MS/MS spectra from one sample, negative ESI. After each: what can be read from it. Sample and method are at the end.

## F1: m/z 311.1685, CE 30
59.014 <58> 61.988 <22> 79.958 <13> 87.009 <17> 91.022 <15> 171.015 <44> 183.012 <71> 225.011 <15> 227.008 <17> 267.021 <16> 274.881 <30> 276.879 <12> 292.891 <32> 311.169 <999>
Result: Ion formula probably C17H27O3S-. tR 13.7 min.

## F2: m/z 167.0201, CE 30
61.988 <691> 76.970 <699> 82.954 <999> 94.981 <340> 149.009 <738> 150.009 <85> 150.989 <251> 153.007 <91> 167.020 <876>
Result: Probably not a sample metabolite as such: magnesium adduct ion, MgC3H10NO3Cl-. tR 13.7 min.

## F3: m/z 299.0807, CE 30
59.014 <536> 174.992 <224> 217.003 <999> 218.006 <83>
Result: Tentative formulas, best first: C10H19O8S- 0.89; C13H16ClN2O4- 0.11. Under C10H19O8S-: fragment formulas: 217.003 C4H9O8S-, 174.992 C2H7O7S-, 59.014 C2H3O2-. The spectrum may be mixed. tR 13.7 min.

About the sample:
MS platform: Thermo Q Exactive Orbitrap
Study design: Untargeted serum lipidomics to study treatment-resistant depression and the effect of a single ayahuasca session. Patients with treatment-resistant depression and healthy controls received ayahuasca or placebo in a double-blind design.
Run type: blank
Title: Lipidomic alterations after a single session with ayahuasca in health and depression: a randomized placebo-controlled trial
